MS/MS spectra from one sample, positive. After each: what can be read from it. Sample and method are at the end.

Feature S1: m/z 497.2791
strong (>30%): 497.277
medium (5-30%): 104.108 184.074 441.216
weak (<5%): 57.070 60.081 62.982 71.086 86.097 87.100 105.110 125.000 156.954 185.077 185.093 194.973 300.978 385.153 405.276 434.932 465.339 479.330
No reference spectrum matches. Formula: undetermined. Neutral losses: C4H8 to 441.216. Low-mass fragments fit 104.108 C5H14NO+, 86.097 C5H12N+, 60.081 C3H10N+, 57.070 C4H9+. Commonly read as 104.108 (choline), though other structures fit. It comes off at 10.6 min. Collision energy 40.

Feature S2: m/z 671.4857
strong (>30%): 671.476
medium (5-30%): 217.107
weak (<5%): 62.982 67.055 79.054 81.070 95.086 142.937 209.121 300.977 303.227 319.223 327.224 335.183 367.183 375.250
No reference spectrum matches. Formula: undetermined. Low-mass fragments fit 95.086 C7H11+, 81.070 C6H9+, 79.054 C6H7+, 67.055 C5H7+. It comes off at 10.6 min. Collision energy 40.

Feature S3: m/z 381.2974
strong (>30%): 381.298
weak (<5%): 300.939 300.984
Composition C21H42NaO4+; not identified further. Another ion of the same compound would help confirm this. It comes off at 10.6 min. Collision energy 40.

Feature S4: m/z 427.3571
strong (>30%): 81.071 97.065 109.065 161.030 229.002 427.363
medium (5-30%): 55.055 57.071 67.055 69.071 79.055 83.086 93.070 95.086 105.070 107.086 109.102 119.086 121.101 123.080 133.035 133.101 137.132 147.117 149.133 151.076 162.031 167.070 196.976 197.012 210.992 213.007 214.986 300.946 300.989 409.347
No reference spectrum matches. Formula: undetermined. Neutral losses: H2O to 409.347. Low-mass fragments fit 149.133 C11H17+, 147.117 C11H15+, 137.132 C10H17+, 133.101 C10H13+, 121.101 C9H13+, 119.086 C9H11+, 109.102 C8H13+, 109.065 C7H9O+, 107.086 C8H11+, 105.070 C8H9+, 97.065 C6H9O+, 95.086 C7H11+, 93.070 C7H9+, 83.086 C6H11+, 81.071 C6H9+, 79.055 C6H7+, 69.071 C5H9+, 67.055 C5H7+, 57.071 C4H9+, 55.055 C4H7+. It comes off at 10.6 min. Collision energy 40.

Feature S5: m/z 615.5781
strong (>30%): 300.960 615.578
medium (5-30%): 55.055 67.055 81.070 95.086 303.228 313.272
Ion formula probably C38H76N2NaO2+. Another ion of the same compound would help confirm this. The spectrum may be mixed. It comes off at 10.6 min. Collision energy 40.

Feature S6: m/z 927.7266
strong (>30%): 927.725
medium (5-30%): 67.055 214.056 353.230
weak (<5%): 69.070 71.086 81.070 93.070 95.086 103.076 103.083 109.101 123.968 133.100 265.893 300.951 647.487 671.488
Ion formula probably C55H100NaO9+. A better scan would help confirm this. It comes off at 10.6 min. Collision energy 40.
Peaks:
- m/z 927.725 C55H100NaO9+ precursor
- m/z 671.488 C39H68NaO7+
- m/z 647.487 C37H68NaO7+
- m/z 353.230 C18H34NaO5+
- m/z 109.101 C8H13+
- m/z 103.076 C5H11O2+
- m/z 95.086 C7H11+
- m/z 93.070 C7H9+
- m/z 81.070 C6H9+
- m/z 71.086 C5H11+
- m/z 69.070 C5H9+
- m/z 67.055 C5H7+

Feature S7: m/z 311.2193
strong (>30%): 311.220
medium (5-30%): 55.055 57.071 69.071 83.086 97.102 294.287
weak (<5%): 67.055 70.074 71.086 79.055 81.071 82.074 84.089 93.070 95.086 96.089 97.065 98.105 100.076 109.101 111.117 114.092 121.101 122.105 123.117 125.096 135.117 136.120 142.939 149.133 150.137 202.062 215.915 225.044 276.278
Ion formula probably C16H32NaO4+. It comes off at 10.6 min. Collision energy 40.
Peaks:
- m/z 311.220 C16H32NaO4+ precursor
- m/z 149.133 C11H17+
- m/z 135.117 C10H15+
- m/z 125.096 C8H13O+
- m/z 123.117 C9H15+
- m/z 121.101 C9H13+
- m/z 111.117 C8H15+
- m/z 109.101 C8H13+
- m/z 97.102 C7H13+
- m/z 97.065 C6H9O+
- m/z 95.086 C7H11+
- m/z 93.070 C7H9+
- m/z 83.086 C6H11+
- m/z 81.071 C6H9+
- m/z 79.055 C6H7+
- m/z 71.086 C5H11+
- m/z 69.071 C5H9+
- m/z 67.055 C5H7+
- m/z 57.071 C4H9+
- m/z 55.055 C4H7+

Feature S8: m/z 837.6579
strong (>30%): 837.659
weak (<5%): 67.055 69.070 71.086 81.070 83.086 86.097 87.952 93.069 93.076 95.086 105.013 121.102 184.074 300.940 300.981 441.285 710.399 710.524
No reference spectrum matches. Formula: undetermined. Low-mass fragments fit 121.102 C9H13+, 95.086 C7H11+, 86.097 C5H12N+, 83.086 C6H11+, 81.070 C6H9+, 71.086 C5H11+, 69.070 C5H9+, 67.055 C5H7+. It comes off at 10.6 min. Collision energy 40.

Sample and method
Sample origin: Triticum aestivum
Acquired on: Thermo Q Exactive HF-X Orbitrap
Sample metadata: material: grain; method: positive polarity, C18; extract: 80% methanol; strain: Zhoumai 22; sample source: wheat grains; cultivar: ZM22
Study: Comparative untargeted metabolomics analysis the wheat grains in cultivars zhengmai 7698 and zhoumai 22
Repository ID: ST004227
